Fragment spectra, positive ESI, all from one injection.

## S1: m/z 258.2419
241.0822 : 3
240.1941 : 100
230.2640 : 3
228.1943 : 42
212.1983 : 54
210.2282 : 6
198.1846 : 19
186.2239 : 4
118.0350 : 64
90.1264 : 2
Likely formula C15H31NO2 ([M+H]+, ion C15H32NO2+). Some main peaks are unassigned, so the spectrum may be mixed. RT = 5.6 min

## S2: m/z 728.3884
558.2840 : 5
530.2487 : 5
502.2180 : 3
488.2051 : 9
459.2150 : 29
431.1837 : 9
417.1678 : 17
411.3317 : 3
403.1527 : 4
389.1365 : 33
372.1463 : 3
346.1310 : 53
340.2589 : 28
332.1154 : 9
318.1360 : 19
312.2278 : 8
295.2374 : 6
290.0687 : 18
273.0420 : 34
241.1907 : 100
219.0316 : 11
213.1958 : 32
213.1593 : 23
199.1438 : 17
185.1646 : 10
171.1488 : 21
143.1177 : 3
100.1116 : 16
Fragments with one fitting formula: 171.1488 C9H19N2O+, 100.1116 C6H14N+. Ranked ion formulas (unconfirmed): C42H54N3O8+ (100% of fragment height). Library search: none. RT = 5.7 min

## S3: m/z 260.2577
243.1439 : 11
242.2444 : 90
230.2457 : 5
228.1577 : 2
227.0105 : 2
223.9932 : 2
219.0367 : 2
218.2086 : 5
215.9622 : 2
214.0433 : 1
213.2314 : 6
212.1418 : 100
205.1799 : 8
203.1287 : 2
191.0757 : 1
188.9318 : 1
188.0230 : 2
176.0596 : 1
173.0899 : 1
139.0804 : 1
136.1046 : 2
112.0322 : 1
Ion formula probably C15H34NO2+. Some main peaks are unassigned, so the spectrum may be mixed. RT = 5.5 min

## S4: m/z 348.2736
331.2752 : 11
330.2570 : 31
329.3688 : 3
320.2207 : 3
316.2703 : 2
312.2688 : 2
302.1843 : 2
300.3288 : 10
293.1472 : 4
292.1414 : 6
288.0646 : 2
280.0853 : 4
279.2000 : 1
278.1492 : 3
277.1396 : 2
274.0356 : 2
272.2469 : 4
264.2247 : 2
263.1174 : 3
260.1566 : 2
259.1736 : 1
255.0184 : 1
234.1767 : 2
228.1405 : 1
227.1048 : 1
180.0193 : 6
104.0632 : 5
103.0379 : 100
Ion formula probably C18H38NO5+. This scan alone may not settle the call. (p = 0.83). RT = 5.7 min.
Annotated peaks: 103.0379 C4H7O3+

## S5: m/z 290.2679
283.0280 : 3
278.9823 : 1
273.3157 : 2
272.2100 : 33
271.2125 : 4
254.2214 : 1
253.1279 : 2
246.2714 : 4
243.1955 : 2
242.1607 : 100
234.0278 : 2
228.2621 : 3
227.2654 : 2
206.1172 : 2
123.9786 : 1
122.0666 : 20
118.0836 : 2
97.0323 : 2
Ion formula probably C16H36NO3+. This scan alone may not settle the call. Some main peaks are unassigned, so the spectrum may be mixed. RT = 5.8 min

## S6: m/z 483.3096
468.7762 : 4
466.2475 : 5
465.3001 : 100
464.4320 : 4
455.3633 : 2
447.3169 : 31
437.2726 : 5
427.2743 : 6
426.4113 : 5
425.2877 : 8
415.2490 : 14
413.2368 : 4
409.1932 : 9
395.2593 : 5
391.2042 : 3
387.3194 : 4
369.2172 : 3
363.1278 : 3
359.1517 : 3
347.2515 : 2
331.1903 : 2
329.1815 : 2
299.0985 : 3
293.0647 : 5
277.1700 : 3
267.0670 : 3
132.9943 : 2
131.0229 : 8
The ion is C30H43O5+. This scan alone may not settle the call. (p = 0.97). RT = 5.6 min.
Annotated peaks: 465.3001 C30H41O4+ (loss of H2O)

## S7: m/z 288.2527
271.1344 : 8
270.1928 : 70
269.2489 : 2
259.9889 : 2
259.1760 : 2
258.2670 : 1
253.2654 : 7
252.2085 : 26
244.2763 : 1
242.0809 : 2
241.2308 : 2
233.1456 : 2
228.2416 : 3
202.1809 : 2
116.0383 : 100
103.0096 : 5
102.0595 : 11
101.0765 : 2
Ion formula probably C16H34NO3+. Some main peaks are unassigned, so the spectrum may be mixed. RT = 5.6 min

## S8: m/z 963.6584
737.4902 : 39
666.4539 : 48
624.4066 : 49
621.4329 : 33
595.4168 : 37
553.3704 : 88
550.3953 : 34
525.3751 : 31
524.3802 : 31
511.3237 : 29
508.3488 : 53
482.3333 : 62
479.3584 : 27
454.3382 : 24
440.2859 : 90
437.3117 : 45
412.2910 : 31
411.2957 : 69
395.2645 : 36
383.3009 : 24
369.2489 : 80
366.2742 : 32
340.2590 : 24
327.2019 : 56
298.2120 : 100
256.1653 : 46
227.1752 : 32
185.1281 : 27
Ion formula probably C48H87N10O10+. Another ion of the same compound would help confirm this. (p = 0.68). RT = 5.5 min.
Annotated peaks: 185.1281 C9H17N2O2+ | 227.1752 C12H23N2O2+ | 256.1653 C12H22N3O3+ | 298.2120 C15H28N3O3+ | 327.2019 C15H27N4O4+ | 340.2590 C18H34N3O3+ | 366.2742 C20H36N3O3+ | 383.3009 C20H39N4O3+ | 624.4066 C30H54N7O7+

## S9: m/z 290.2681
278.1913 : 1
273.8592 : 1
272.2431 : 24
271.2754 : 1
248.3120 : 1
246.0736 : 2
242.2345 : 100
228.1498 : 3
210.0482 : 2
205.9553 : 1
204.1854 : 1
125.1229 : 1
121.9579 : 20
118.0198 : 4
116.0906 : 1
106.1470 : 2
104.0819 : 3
Ion formula probably C16H36NO3+. This scan alone may not settle the call. Some main peaks are unassigned, so the spectrum may be mixed. RT = 5.6 min

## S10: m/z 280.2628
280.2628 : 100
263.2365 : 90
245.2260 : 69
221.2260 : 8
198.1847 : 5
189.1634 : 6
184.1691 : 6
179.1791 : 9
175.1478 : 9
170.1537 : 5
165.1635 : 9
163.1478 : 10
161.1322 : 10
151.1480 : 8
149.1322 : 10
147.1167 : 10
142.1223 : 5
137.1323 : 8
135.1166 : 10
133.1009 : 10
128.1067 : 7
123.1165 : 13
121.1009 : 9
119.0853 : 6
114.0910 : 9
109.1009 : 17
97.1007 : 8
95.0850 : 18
A weak lead: FA 18:2 amide, C18H33NO, [M+H]+. (p = 0.64). RT = 5.7 min.
Annotated peaks: 95.0850 C7H11+ | 97.1007 C7H13+ | 109.1009 C8H13+ | 114.0910 C6H12NO+ | 119.0853 C9H11+ | 121.1009 C9H13+ | 123.1165 C9H15+ | 128.1067 C7H14NO+ | 133.1009 C10H13+ | 135.1166 C10H15+ | 137.1323 C10H17+ | 142.1223 C8H16NO+ | 147.1167 C11H15+ | 149.1322 C11H17+ | 151.1480 C11H19+ | 163.1478 C12H19+ | 165.1635 C12H21+ | 170.1537 C10H20NO+ | 179.1791 C13H23+ | 184.1691 C11H22NO+ (loss of C7H12) | 198.1847 C12H24NO+ (loss of C6H10) | 221.2260 C16H29+ (loss of C2H5NO) | 245.2260 C18H29+ (loss of H2O + NH3) | 263.2365 C18H31O+ (loss of NH3) | 280.2628 precursor

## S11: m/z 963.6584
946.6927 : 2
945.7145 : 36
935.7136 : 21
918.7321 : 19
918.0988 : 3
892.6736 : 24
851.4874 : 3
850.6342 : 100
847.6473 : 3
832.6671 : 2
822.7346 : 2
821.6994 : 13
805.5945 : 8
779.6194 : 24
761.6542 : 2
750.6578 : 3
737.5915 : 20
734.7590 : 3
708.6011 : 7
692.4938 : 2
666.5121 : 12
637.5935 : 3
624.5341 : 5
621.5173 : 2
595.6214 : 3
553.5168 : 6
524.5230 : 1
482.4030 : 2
Ion formula probably C48H87N10O10+. Another ion of the same compound would help confirm this. RT = 5.5 min

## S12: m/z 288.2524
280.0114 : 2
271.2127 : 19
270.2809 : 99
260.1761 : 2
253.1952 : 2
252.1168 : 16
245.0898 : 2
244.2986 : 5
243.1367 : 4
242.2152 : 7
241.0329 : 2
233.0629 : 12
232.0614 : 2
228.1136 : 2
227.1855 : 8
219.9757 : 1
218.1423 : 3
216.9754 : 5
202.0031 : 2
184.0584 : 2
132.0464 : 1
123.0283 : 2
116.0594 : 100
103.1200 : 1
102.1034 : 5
Ion formula probably C16H34NO3+. Some main peaks are unassigned, so the spectrum may be mixed. RT = 5.8 min

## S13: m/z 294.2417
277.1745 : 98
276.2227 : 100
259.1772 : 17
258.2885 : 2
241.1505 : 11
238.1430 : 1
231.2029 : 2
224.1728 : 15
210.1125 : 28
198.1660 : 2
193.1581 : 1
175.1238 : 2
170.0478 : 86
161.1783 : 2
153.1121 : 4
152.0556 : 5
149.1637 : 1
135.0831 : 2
Ion formula probably C18H32NO2+. Some main peaks are unassigned, so the spectrum may be mixed. RT = 5.6 min

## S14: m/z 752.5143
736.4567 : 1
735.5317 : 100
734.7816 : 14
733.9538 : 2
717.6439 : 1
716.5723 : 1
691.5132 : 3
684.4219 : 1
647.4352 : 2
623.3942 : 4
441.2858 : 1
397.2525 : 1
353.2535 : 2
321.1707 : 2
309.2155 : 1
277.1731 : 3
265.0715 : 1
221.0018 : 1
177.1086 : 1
The ion is C38H74NO13+. This scan alone may not settle the call. Some main peaks are unassigned, so the spectrum may be mixed. RT = 5.7 min

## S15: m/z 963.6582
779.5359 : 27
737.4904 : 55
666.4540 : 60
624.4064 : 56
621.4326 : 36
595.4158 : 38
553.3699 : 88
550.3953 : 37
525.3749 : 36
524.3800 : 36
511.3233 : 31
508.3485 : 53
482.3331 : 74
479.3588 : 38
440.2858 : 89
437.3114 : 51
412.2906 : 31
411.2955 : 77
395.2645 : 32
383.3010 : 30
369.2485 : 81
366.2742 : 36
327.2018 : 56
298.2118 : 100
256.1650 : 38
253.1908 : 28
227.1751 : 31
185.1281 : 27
Ion formula probably C48H87N10O10+. Another ion of the same compound would help confirm this. (p = 0.68). RT = 5.8 min.
Annotated peaks: 185.1281 C9H17N2O2+ | 227.1751 C12H23N2O2+ | 253.1908 C14H25N2O2+ | 256.1650 C12H22N3O3+ | 298.2118 C15H28N3O3+ | 366.2742 C20H36N3O3+ | 383.3010 C20H39N4O3+ | 624.4064 C30H54N7O7+

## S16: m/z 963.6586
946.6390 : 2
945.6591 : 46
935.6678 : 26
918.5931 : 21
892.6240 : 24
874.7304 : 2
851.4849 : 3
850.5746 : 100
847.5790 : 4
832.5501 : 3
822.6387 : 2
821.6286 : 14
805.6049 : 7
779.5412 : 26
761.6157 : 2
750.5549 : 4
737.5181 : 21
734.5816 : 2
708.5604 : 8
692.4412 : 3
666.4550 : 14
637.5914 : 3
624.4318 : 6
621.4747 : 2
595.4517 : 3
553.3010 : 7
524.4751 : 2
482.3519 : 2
Likely formula C24H43N5O5 ([2M+H]+, ion C48H87N10O10+). Another ion of the same compound would help confirm this. (p = 0.76). RT = 5.6 min.
Annotated peaks: 553.3010 C29H45O10+ | 850.5746 C42H76N9O9+

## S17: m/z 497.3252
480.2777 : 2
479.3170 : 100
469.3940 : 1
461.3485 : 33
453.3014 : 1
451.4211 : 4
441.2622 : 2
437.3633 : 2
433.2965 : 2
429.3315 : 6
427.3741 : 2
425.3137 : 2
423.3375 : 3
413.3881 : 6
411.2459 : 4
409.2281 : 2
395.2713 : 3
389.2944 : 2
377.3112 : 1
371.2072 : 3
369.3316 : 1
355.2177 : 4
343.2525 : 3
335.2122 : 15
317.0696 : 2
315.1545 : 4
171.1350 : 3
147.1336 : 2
Ion formula probably C31H45O5+. This scan alone may not settle the call. RT = 5.6 min

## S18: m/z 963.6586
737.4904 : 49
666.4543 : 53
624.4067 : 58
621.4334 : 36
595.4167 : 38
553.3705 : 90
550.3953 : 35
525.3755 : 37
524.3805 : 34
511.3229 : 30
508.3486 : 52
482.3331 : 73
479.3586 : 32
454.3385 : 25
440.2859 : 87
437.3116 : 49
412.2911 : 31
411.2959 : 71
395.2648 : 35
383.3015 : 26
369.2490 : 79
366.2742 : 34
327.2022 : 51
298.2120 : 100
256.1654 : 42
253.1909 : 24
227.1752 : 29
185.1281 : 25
Likely formula C24H43N5O5 ([2M+H]+, ion C48H87N10O10+). Another ion of the same compound would help confirm this. (p = 0.77). RT = 5.6 min.
Annotated peaks: 185.1281 C9H17N2O2+ | 227.1752 C12H23N2O2+ | 253.1909 C14H25N2O2+ | 256.1654 C12H22N3O3+ | 298.2120 C15H28N3O3+ | 366.2742 C20H36N3O3+ | 383.3015 C20H39N4O3+

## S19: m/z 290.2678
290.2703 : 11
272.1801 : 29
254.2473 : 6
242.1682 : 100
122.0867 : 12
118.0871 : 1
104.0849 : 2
Ion formula probably C16H36NO3+. This scan alone may not settle the call. Some main peaks are unassigned, so the spectrum may be mixed. RT = 5.4 min

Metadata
Source given for the study: soil microbial community
Instrument: LTQ Orbitrap Velos Pro
Preparation in this study: Soil extracted with MPLEx (chloroform/methanol/water); lipid layer analysed by reversed-phase LC-MS/MS (CSH C18, 34 min gradient) on an LTQ Orbitrap Velos Pro, positive mode, HCD and CID.
Treatment: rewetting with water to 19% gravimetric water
Material: arid grassland soil
Method: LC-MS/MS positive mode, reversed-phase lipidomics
Time: 180 min after wet-up
Study: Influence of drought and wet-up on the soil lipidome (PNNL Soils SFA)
